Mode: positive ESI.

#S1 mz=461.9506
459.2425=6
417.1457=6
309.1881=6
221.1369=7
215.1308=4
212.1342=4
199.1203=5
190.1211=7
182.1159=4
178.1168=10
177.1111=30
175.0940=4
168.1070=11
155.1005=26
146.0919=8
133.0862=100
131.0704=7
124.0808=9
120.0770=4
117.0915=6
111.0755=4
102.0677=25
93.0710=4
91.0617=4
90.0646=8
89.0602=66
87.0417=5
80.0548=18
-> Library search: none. No formula scored well. Low-mass fragments fit 131.0704 C6H11O3+, 117.0915 C6H13O2+, 89.0602 C4H9O2+. Possible markers: 89.0602 (polyethylene glycol unit). RT 225 s.

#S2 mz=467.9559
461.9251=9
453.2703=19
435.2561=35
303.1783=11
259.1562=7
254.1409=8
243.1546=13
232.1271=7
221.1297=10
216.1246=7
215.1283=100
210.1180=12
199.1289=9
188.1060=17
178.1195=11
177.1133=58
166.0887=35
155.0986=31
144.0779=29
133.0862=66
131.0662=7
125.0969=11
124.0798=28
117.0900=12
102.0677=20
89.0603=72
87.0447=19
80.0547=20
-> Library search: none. No formula scored well. Low-mass fragments fit 89.0603 C4H9O2+, 87.0447 C4H7O2+. Possible markers: 89.0603 (polyethylene glycol unit). RT 224 s.

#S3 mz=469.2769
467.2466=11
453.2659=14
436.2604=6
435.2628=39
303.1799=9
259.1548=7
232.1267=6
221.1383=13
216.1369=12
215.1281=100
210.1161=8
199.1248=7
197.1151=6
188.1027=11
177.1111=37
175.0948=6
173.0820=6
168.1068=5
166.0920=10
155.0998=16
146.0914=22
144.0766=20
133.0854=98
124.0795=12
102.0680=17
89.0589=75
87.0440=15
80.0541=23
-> Best ion formula, uncertain: C25H41O8+. This scan alone may not settle the call. RT 224 s.
Annotated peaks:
- 87.0440 C4H7O2+
- 89.0589 C4H9O2+
- 215.1281 C11H19O4+
- 221.1383 C10H21O5+
- 259.1548 C13H23O5+
- 303.1799 C15H27O6+ loss of C10H14O2

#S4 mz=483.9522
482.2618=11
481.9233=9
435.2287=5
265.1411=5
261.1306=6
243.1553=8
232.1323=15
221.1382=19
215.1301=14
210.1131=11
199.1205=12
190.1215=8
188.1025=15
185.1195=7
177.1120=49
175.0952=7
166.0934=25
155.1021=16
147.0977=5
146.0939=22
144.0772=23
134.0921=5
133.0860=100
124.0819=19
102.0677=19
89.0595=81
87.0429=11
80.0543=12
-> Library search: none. No formula scored well. Low-mass fragments fit 89.0595 C4H9O2+, 87.0429 C4H7O2+. Possible markers: 89.0595 (polyethylene glycol unit). RT 225 s.

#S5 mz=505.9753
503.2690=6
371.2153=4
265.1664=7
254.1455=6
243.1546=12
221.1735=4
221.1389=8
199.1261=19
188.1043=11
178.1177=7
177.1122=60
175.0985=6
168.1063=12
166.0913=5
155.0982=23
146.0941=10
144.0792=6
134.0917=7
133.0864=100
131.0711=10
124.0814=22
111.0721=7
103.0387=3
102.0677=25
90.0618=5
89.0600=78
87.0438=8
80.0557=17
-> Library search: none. No formula scored well. Low-mass fragments fit 89.0600 C4H9O2+, 87.0438 C4H7O2+. Possible markers: 89.0600 (polyethylene glycol unit). RT 228 s.

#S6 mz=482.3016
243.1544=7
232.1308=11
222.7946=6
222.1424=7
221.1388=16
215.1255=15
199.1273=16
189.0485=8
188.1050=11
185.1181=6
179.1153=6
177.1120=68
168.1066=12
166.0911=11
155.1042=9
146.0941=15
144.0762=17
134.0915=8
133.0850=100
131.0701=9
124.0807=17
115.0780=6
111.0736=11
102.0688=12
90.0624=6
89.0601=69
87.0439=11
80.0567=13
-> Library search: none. No formula scored well. Low-mass fragments fit 144.0762 C5H10N3O2+, 89.0601 C4H9O2+, 87.0439 C4H7O2+. Possible markers: 89.0601 (polyethylene glycol unit). RT 226 s.

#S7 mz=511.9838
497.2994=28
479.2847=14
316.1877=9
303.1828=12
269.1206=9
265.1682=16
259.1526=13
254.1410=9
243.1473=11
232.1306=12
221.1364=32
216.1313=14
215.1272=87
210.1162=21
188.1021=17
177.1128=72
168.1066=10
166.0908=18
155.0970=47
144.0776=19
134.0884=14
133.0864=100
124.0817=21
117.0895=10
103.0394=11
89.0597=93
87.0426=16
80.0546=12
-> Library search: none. No formula scored well. Low-mass fragments fit 103.0394 C4H7O3+, 89.0597 C4H9O2+. Possible markers: 89.0597 (polyethylene glycol unit). RT 229 s.

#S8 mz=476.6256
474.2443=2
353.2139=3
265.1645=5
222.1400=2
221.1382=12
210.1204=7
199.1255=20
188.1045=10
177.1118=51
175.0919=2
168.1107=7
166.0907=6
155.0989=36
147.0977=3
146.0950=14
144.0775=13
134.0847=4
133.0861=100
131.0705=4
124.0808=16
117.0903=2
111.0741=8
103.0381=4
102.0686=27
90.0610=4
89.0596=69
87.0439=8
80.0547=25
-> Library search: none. No formula scored well. Low-mass fragments fit 89.0596 C4H9O2+, 87.0439 C4H7O2+. Possible markers: 89.0596 (polyethylene glycol unit). RT 225 s.

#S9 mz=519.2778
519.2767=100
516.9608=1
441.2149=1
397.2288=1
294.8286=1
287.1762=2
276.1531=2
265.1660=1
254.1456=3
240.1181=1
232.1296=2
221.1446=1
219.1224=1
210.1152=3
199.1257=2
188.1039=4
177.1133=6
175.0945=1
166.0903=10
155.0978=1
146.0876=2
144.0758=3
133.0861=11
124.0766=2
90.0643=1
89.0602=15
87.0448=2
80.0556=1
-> Best ion formula, uncertain: C25H43O11+. This scan alone may not settle the call. RT 228 s.
Annotated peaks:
- 87.0448 C4H7O2+
- 89.0602 C4H9O2+
- 219.1224 C10H19O5+
- 519.2767 C25H43O11+ (precursor)
Chance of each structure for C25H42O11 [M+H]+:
- O=Cc1ccc(OCCOCCOCCOCCOCCOCCOCCOCCOCCO)cc1 0.17
- something else 0.83

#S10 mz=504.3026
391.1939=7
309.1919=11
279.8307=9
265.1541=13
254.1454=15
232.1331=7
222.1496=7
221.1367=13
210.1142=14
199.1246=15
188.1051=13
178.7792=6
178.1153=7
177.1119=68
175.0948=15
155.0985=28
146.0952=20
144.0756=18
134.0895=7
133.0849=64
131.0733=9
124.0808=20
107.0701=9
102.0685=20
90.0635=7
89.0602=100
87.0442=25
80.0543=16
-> Best ion formula, uncertain: C21H46NO12+. This scan alone may not settle the call. RT 227 s.
Annotated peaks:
- 87.0442 C4H7O2+
- 89.0602 C4H9O2+
- 107.0701 C4H11O3+
- 146.0952 C10H12N+
- 221.1367 C10H21O5+
- 222.1496 C13H20NO2+
- 232.1331 C14H18NO2+
- 309.1919 C14H29O7+ loss of C7H17NO5
- 391.1939 C18H31O9+ loss of C3H15NO3

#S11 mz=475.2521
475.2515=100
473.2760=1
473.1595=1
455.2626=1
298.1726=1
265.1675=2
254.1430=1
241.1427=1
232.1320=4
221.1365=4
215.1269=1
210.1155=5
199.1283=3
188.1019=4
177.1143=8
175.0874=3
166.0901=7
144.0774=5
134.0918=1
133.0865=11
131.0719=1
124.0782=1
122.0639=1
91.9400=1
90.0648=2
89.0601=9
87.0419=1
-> Best ion formula, uncertain: C21H40NaO10+. Another ion of the same compound would help confirm this. RT 224 s.

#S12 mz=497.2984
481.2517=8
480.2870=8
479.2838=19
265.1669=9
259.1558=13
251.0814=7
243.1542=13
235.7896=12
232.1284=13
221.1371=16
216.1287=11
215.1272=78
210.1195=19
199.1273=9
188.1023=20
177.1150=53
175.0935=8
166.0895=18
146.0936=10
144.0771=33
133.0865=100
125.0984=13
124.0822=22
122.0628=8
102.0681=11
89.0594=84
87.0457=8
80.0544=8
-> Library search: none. No formula scored well. Low-mass fragments fit 89.0594 C4H9O2+. Possible markers: 89.0594 (polyethylene glycol unit). RT 227 s.

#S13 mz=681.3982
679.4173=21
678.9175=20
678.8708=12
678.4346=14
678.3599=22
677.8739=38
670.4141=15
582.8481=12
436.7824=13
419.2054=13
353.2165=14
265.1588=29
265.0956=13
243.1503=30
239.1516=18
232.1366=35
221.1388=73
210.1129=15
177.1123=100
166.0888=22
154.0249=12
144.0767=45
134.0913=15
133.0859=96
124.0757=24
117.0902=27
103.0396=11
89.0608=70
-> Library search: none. No formula scored well. Low-mass fragments fit 124.0757 C7H10NO+, 103.0396 C4H7O3+. RT 223 s.

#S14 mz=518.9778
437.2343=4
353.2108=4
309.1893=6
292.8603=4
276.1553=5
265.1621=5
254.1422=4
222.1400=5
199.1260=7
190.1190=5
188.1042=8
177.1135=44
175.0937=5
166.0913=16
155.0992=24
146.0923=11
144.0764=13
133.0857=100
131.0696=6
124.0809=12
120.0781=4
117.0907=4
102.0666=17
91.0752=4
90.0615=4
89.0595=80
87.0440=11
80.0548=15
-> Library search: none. No formula scored well. Low-mass fragments fit 89.0595 C4H9O2+, 87.0440 C4H7O2+. Possible markers: 89.0595 (polyethylene glycol unit). RT 229 s.

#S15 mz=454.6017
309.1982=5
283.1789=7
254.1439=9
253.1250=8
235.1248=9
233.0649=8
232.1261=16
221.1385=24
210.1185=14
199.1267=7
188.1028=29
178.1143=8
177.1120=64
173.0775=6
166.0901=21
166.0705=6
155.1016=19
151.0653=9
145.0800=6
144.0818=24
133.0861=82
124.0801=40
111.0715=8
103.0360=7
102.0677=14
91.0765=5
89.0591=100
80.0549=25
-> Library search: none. No formula scored well. Low-mass fragments fit 89.0591 C4H9O2+. Possible markers: 89.0591 (polyethylene glycol unit). RT 222 s.

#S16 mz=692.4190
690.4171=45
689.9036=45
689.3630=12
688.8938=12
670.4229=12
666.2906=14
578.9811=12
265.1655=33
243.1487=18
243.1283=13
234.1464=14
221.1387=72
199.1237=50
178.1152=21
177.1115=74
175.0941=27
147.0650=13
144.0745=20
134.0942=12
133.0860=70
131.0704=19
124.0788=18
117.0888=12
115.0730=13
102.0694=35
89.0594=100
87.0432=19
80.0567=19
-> Best ion formula, uncertain: C34H62NO13+. This scan alone may not settle the call. RT 224 s.
Annotated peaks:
- 87.0432 C4H7O2+
- 89.0594 C4H9O2+
- 131.0704 C6H11O3+
- 147.0650 C6H11O4+
- 221.1387 C10H21O5+
- 265.1655 C12H25O6+

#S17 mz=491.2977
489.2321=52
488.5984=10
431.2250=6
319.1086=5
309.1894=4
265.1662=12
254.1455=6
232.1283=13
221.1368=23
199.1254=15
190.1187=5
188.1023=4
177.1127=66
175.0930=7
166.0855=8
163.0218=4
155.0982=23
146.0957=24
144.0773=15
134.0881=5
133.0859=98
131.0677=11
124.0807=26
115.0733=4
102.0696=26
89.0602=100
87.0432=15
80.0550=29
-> Best ion formula, uncertain: C28H43O7+. Another ion of the same compound would help confirm this. RT 226 s.
Annotated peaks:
- 87.0432 C4H7O2+
- 309.1894 C14H29O7+ loss of C14H14

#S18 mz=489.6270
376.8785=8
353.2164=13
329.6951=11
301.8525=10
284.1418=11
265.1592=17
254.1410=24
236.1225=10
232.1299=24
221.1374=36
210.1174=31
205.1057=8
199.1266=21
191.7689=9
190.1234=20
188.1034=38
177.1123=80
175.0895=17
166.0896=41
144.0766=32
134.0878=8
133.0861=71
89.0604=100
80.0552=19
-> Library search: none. No formula scored well. Low-mass fragments fit 89.0604 C4H9O2+. Possible markers: 89.0604 (polyethylene glycol unit). RT 226 s.

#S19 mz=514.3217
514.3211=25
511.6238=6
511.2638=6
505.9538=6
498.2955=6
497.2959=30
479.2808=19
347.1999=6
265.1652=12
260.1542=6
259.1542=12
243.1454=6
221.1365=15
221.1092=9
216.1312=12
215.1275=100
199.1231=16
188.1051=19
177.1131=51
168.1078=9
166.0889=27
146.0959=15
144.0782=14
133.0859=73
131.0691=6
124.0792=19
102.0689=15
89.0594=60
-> Ion C23H48NO11+, likely [M+NH4]+ of C23H44O11; structure open. RT 228 s.
Annotated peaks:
- 89.0594 C4H9O2+
- 131.0691 C6H11O3+
- 215.1275 C11H19O4+
- 259.1542 C13H23O5+
- 265.1652 C12H25O6+
- 497.2959 C23H45O11+ loss of NH3
- 514.3211 C23H48NO11+ (precursor)
Chance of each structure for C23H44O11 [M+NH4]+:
- O=C(O)CCCCCCCC(=O)OCCOCCOCCOCCOCCOCCOCCO (in silico) 0.18
- something else 0.82

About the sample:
Organism: Homo sapiens
Acquired on: maXis impact HD
Method: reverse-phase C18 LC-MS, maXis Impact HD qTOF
Material: stool (fecal swab)
Extract: 90% ethanol-water
Study: American Gut Phase 1 - Metabolomics
